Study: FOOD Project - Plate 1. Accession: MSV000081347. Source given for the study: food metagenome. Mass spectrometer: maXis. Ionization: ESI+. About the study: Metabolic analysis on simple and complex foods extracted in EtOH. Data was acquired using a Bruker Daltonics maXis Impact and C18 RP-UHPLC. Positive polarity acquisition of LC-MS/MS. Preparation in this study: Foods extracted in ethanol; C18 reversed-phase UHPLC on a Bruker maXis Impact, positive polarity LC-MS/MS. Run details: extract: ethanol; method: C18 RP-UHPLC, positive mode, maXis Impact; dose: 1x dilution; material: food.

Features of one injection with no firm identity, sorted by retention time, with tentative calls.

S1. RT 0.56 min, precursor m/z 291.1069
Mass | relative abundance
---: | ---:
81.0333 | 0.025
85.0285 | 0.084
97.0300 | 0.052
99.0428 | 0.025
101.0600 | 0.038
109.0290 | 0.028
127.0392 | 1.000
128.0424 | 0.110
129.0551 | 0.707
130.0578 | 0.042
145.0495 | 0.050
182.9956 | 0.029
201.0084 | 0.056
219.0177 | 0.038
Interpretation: By mass alone: 129.0551 C6H9O3+, 127.0392 C6H7O3+, 85.0285 C4H5O2+. Ranked ion formulas (unconfirmed): C12H19O8+, score 0.26. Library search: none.

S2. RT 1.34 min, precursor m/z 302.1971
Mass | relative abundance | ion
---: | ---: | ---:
81.0698 | 0.104 | C6H9+
84.0817 | 0.071 | C5H10N+
102.0911 | 1.000 | C5H12NO+
103.0940 | 0.064 | 
123.1170 | 0.470 | C9H15+
124.1193 | 0.044 | 
128.1064 | 0.091 | C7H14NO+
184.1717 | 0.023 | 
302.1967 | 0.304 | precursor
Interpretation: [M+H]+ of C15H27NO5; best candidate, uncertain: CC1(C)CC(OC(=O)CCC(=O)O)CC(C)(C)N1CCO.
Chance of each structure for C15H27NO5 [M+H]+: CC1(C)CC(OC(=O)CCC(=O)O)CC(C)(C)N1CCO: 0.51; CC1(C)CC(O)CC(C)(C)N1CCOC(=O)CCC(=O)O: 0.05; CCON1C(C)(C)CC(OC(=O)CCC(=O)O)CC1(C)C: 0.04; CC(O)N1C(C)(C)CC(OC(=O)CCC(=O)O)CC1(C)C: 0.03; not listed: 0.37

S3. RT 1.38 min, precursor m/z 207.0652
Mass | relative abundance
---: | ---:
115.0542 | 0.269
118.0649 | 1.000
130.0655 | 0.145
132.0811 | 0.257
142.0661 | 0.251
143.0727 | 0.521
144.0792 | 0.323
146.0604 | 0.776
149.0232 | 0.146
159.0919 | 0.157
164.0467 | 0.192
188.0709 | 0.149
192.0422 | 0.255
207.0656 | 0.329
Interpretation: Ion formula C11H11O4+; adduct and structure open. May be an in-source fragment. Much of the strong signal is not assigned to this ion.

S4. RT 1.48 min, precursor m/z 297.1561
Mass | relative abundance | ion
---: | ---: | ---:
117.0559 | 0.089 | 
132.0806 | 1.000 | C9H10N+
133.0843 | 0.146 | 
148.0775 | 0.080 | 
159.0915 | 0.163 | C10H11N2+
160.0770 | 0.202 | 
177.1030 | 0.143 | C10H13N2O+
188.0717 | 0.127 | C11H10NO2+
192.1014 | 0.671 | C11H14NO2+
194.0824 | 0.106 | C10H12NO3+
205.0974 | 0.080 | C11H13N2O2+ (loss of C2H8N2O2)
219.1127 | 0.229 | C12H15N2O2+ (loss of CH6N2O2)
279.1480 | 0.102 | 
297.1565 | 0.077 | precursor
Interpretation: Best ion formula, uncertain: C13H21N4O4+.
Chance of each structure for C13H20N4O4 [M+H]+: COC(=O)C(CCCNC(=N)N)n1c(C=O)ccc1CO (in silico): 0.15; not listed: 0.85

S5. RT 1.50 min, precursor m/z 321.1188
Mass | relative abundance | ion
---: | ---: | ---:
85.0289 | 0.045 | C4H5O2+
87.0445 | 0.018 | 
91.0357 | 0.015 | 
97.0285 | 0.027 | 
99.0440 | 0.013 | 
109.0245 | 0.022 | 
113.0606 | 0.099 | C6H9O2+
127.0390 | 1.000 | C6H7O3+
128.0421 | 0.049 | 
141.0546 | 0.176 | C7H9O3+
142.0579 | 0.019 | 
145.0500 | 0.129 | C6H9O4+
159.0666 | 0.164 | 
237.0748 | 0.060 | 
Interpretation: Best ion formula, uncertain: C13H21O9+.

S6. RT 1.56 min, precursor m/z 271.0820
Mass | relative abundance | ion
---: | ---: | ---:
101.0235 | 0.210 | C4H5O3+
123.0443 | 0.196 | C7H7O2+
127.0393 | 0.608 | C6H7O3+
137.0609 | 0.226 | 
151.0395 | 0.245 | C8H7O3+
153.0559 | 0.391 | 
165.0554 | 1.000 | C9H9O3+
179.0704 | 0.879 | C10H11O3+ (loss of C2H4O4)
181.0507 | 0.283 | C9H9O4+ (loss of C3H6O3)
183.0659 | 0.261 | C9H11O4+ (loss of C3H4O3)
193.0497 | 0.191 | C10H9O4+ (loss of C2H6O3)
207.0666 | 0.724 | 
225.0771 | 0.246 | C11H13O5+ (loss of CH2O2)
235.0595 | 0.290 | C12H11O5+ (loss of 2 H2O)
Interpretation: Likely formula C12H14O7 ([M+H]+, ion C12H15O7+).

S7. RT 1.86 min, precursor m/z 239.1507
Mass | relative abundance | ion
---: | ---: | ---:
89.0594 | 0.053 | 
102.0905 | 0.059 | 
105.0335 | 0.047 | C7H5O+
107.0873 | 0.050 | 
127.0394 | 0.101 | 
132.0800 | 0.053 | 
134.0966 | 1.000 | C9H12N+
135.0979 | 0.072 | 
161.1068 | 0.128 | C10H13N2+ (loss of CH6N2O2)
162.0924 | 0.117 | C10H12NO+ (loss of CH7N3O)
Interpretation: Best ion formula, uncertain: C11H19N4O2+. This spectrum alone may not be enough to confirm it.

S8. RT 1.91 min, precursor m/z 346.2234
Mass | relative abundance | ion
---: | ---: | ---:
81.0710 | 0.096 | C6H9+
84.0791 | 0.052 | 
102.0915 | 1.000 | C5H12NO+
103.0936 | 0.071 | 
123.1161 | 0.443 | C9H15+
124.1204 | 0.049 | 
128.1090 | 0.105 | 
145.0507 | 0.112 | C6H9O4+
184.1700 | 0.048 | C11H22NO+
346.2220 | 0.424 | precursor
Interpretation: Best ion formula, uncertain: C17H32NO6+. This spectrum alone may not be enough to confirm it.
Chance of each structure for C17H31NO6 [M+H]+: CC1(C)CC(O)CC(C)(C)N1CCOC(=O)CCC(=O)OCCO (in silico): 0.12; COC(=O)CC(OCCN1C(C)(C)CC(O)CC1(C)C)C(=O)OC: 0.04; not listed: 0.84

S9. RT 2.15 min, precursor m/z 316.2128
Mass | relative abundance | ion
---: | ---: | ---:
84.0807 | 0.031 | 
85.0650 | 0.053 | C5H9O+
99.0443 | 0.125 | C5H7O2+
102.0918 | 0.067 | C5H12NO+
115.0391 | 0.234 | C5H7O3+
123.1160 | 0.030 | 
126.0544 | 0.032 | 
144.0662 | 0.047 | C6H10NO3+
159.0657 | 0.506 | C7H11O4+
160.0700 | 0.038 | 
176.0920 | 0.239 | C7H14NO4+
216.1237 | 1.000 | C10H18NO4+
217.1285 | 0.101 | 
316.2130 | 0.295 | precursor
Interpretation: [M+H]+ of C16H29NO5; best candidate, uncertain: COC(=O)CCC(=O)OCCN1C(C)(C)CC(O)CC1(C)C.
Chance of each structure for C16H29NO5 [M+H]+: COC(=O)CCC(=O)OCCN1C(C)(C)CC(O)CC1(C)C: 0.65; C=C(CC(=O)OC)OOCCN1C(C)(C)CC(O)CC1(C)C: 0.06; COC(=O)CCC(=O)OCCN1C(C)(C)CCC(O)C1(C)C: 0.03; not listed: 0.26

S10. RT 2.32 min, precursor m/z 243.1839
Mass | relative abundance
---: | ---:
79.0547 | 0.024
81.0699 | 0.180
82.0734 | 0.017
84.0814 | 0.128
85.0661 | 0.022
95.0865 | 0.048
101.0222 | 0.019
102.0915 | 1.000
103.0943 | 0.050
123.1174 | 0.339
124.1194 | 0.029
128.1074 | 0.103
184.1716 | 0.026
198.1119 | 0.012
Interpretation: By mass alone: 128.1074 C7H14NO+, 123.1174 C9H15+, 84.0814 C5H10N+, 81.0699 C6H9+. Formula: undetermined. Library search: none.

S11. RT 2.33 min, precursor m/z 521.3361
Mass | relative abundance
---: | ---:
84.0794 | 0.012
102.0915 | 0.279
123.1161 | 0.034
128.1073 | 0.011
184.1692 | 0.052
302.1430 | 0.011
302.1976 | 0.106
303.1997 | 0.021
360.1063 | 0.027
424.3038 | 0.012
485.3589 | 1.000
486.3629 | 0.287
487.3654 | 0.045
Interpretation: Mass differences fit HCl to 485.3589. By mass alone: 102.0915 C5H12NO+. Formula: undetermined. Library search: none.

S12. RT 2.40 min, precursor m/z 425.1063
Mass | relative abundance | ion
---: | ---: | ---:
263.0529 | 0.651 | C11H12NaO6+
264.0546 | 0.065 | 
425.1065 | 1.000 | precursor
Interpretation: Best ion formula, uncertain: C17H22NaO11+.

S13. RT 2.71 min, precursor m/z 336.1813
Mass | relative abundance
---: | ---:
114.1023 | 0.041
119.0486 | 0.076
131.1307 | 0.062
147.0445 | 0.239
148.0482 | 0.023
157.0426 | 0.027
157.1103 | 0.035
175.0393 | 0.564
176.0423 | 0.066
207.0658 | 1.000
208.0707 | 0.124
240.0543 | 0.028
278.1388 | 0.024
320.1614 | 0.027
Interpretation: Ranked ion formulas (unconfirmed): C18H26NO5+, score 0.78. If C18H26NO5+: peaks explained: 207.0658 C11H11O4+, 175.0393 C10H7O3+, 147.0445 C9H7O2+, 119.0486 C8H7O+. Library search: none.

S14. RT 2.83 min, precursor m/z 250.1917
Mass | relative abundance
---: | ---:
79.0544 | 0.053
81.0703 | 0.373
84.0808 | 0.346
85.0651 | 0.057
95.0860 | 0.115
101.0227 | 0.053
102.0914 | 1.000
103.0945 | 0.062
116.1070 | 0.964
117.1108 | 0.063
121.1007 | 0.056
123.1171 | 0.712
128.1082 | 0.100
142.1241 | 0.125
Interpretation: Ranked ion formulas (unconfirmed): C14H24N3O+, score 0.71. If right, neutral C14H23N3O, [M+H]+. If C14H24N3O+: fragment formulas: 123.1171 C9H15+, 121.1007 C9H13+, 116.1070 C6H14NO+, 102.0914 C5H12NO+, 95.0860 C7H11+, 85.0651 C5H9O+, 84.0808 C5H10N+, 81.0703 C6H9+, 79.0544 C6H7+. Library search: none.

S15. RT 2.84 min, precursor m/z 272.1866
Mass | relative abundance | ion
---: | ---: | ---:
81.0703 | 0.339 | C6H9+
82.0756 | 0.035 | 
84.0819 | 0.091 | C5H10N+
87.0443 | 0.067 | C4H7O2+
95.0849 | 0.142 | C7H11+
96.0905 | 0.044 | 
101.0245 | 0.036 | 
115.0394 | 0.355 | C5H7O3+
121.0993 | 0.036 | 
123.1174 | 1.000 | C9H15+
124.1203 | 0.082 | 
140.1434 | 0.197 | C9H18N+
202.1093 | 0.048 | 
272.1868 | 0.786 | precursor
Interpretation: [M+H]+ of C14H25NO4; a weak lead is COC(=O)CCC(=O)OC1CC(C)(C)NC(C)(C)C1 or something close to it.
Chance of each structure for C14H25NO4 [M+H]+: COC(=O)CCC(=O)OC1CC(C)(C)NC(C)(C)C1: 0.38; CC1(C)CC(OC(=O)CCCC(=O)O)CC(C)(C)N1: 0.37; not listed: 0.25

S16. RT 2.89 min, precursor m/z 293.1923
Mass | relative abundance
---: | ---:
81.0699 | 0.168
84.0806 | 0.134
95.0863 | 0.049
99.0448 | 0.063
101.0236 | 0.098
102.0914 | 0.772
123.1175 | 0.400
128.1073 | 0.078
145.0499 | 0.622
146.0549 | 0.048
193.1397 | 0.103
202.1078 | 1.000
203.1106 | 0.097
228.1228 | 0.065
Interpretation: By mass alone: 123.1175 C9H15+, 84.0806 C5H10N+, 81.0699 C6H9+. Formula: undetermined. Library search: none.

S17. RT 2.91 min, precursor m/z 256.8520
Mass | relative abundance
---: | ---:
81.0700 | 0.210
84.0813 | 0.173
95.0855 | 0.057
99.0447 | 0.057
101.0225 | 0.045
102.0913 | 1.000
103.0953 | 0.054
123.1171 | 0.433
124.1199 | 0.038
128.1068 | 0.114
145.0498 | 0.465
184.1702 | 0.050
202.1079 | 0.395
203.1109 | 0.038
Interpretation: Formula: undetermined. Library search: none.

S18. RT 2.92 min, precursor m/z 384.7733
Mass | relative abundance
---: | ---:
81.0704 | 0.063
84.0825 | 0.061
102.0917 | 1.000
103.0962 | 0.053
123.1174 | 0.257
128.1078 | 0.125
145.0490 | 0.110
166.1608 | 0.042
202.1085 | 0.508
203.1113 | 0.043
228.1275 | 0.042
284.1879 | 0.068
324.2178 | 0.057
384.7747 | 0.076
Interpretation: By mass alone: 128.1078 C7H14NO+, 123.1174 C9H15+, 102.0917 C5H12NO+, 81.0704 C6H9+. Formula: undetermined. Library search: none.

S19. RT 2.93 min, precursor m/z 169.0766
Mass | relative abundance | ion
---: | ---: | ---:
84.9602 | 0.027 | 
115.0543 | 0.167 | C9H7+ (loss of C2H2N2)
142.0677 | 0.077 | 
169.0770 | 1.000 | precursor
Interpretation: [M+H]+ of C11H8N2; best candidate, uncertain: Norharman, c1ccc2c(c1)[nH]c1cnccc12.
Chance of each structure for C11H8N2 [M+H]+: Norharman, c1ccc2c(c1)[nH]c1cnccc12: 0.53; 5-Carboline, c1ccc2c(c1)[nH]c1ccncc12: 0.04; not listed: 0.43

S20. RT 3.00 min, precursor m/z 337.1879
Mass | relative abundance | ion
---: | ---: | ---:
114.1032 | 0.027 | 
119.0492 | 0.076 | C8H7O+
131.1292 | 0.038 | 
147.0449 | 0.168 | C9H7O2+
157.0402 | 0.019 | 
157.1095 | 0.015 | 
175.0395 | 0.534 | C10H7O3+
176.0434 | 0.065 | 
179.0704 | 0.022 | 
207.0657 | 1.000 | C11H11O4+
208.0691 | 0.083 | 
278.1396 | 0.027 | 
320.1613 | 0.014 | 
337.1877 | 0.096 | precursor
Interpretation: [M+H]+ of C16H24N4O4; best candidate, uncertain: Sinapoylagmatine, COc1cc(C=CC(=O)NCCCCN=C(N)N)cc(OC)c1O. Likely class: Cinnamic acids and derivatives.
Chance of each structure for C16H24N4O4 [M+H]+: Sinapoylagmatine, COc1cc(C=CC(=O)NCCCCN=C(N)N)cc(OC)c1O: 0.66; not listed: 0.34

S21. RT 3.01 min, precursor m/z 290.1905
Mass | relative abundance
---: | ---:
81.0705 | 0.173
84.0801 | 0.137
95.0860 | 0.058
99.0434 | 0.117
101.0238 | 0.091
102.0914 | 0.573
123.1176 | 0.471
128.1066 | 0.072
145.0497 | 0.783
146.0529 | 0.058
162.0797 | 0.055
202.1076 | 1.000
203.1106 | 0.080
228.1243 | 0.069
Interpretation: By mass alone: 123.1176 C9H15+, 102.0914 C5H12NO+, 95.0860 C7H11+, 81.0705 C6H9+. Formula: undetermined. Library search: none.

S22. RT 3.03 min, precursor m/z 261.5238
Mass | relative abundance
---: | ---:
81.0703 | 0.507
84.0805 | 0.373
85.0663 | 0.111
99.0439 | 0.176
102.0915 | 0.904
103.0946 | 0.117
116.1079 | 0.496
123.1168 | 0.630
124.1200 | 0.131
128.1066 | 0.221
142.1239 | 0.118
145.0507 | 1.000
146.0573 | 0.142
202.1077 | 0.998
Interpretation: Formula: undetermined. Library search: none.

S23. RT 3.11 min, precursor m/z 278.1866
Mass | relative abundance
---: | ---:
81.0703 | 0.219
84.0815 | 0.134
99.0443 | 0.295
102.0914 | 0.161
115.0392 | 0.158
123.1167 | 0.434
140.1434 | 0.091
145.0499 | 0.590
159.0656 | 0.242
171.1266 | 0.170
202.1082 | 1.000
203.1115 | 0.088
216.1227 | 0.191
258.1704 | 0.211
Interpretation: By mass alone: 140.1434 C9H18N+, 123.1167 C9H15+, 102.0914 C5H12NO+, 99.0443 C5H7O2+, 84.0815 C5H10N+, 81.0703 C6H9+. Formula: undetermined. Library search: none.

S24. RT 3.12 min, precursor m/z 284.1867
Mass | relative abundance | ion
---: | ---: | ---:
81.0698 | 0.121 | C6H9+
84.0804 | 0.077 | C5H10N+
95.0860 | 0.036 | 
99.0437 | 0.073 | C5H7O2+
101.0233 | 0.065 | C4H5O3+
102.0915 | 0.107 | C5H12NO+
123.1167 | 0.263 | C9H15+
143.0949 | 0.041 | 
145.0500 | 0.622 | C6H9O4+
146.0544 | 0.039 | 
202.1080 | 1.000 | C9H16NO4+ (loss of C6H10)
203.1115 | 0.076 | 
228.1228 | 0.087 | C11H18NO4+ (loss of C4H8)
243.1471 | 0.070 | 
Interpretation: Best ion formula, uncertain: C15H26NO4+. A better scan would help confirm this.

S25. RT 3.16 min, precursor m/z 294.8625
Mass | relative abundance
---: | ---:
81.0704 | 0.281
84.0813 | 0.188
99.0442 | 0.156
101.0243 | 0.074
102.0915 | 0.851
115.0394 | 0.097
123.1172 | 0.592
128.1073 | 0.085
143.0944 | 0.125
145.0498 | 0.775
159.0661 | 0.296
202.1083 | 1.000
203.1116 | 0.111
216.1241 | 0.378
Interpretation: By mass alone: 84.0813 C5H10N+, 81.0704 C6H9+. Possible markers: 84.0813 (lysine or pipecolate immonium). Formula: undetermined. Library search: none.

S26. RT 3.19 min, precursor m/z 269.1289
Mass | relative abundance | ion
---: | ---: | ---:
102.0907 | 0.071 | 
122.0598 | 0.115 | C7H8NO+
130.0657 | 1.000 | C9H8N+
131.0691 | 0.067 | 
145.0503 | 0.057 | 
182.0850 | 0.156 | C12H10N2+•
197.0717 | 0.100 | C12H9N2O+ (loss of C4H8O)
198.0781 | 0.074 | 
202.1078 | 0.054 | 
207.0665 | 0.057 | 
219.0924 | 0.101 | C15H11N2+ (loss of CH6O2)
233.1077 | 0.087 | C16H13N2+ (loss of 2 H2O)
251.1168 | 0.100 | 
269.1291 | 0.067 | precursor
Interpretation: Likely formula C16H16N2O2 ([M+H]+, ion C16H17N2O2+).

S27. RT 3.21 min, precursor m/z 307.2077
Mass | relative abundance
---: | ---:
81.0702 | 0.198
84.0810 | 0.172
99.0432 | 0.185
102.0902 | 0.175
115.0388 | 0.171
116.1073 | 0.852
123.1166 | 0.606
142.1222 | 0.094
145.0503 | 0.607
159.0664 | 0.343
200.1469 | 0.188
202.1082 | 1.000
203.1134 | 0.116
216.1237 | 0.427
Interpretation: By mass alone: 123.1166 C9H15+, 84.0810 C5H10N+, 81.0702 C6H9+. Possible markers: 84.0810 (lysine or pipecolate immonium). Formula: undetermined. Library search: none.

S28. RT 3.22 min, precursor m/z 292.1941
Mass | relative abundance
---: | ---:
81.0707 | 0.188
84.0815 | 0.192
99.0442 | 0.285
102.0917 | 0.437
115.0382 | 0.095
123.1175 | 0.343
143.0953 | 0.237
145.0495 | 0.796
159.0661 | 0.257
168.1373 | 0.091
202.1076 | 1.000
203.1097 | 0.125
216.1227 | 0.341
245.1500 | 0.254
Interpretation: By mass alone: 102.0917 C5H12NO+, 84.0815 C5H10N+. Possible markers: 84.0815 (lysine or pipecolate immonium). Formula: undetermined. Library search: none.

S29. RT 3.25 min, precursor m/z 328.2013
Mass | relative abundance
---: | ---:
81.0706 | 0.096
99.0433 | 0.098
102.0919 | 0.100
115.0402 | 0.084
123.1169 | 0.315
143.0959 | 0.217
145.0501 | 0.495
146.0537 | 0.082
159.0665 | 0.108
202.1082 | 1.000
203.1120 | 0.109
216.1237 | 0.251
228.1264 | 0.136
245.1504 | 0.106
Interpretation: By mass alone: 123.1169 C9H15+, 102.0919 C5H12NO+, 81.0706 C6H9+. Formula: undetermined. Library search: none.
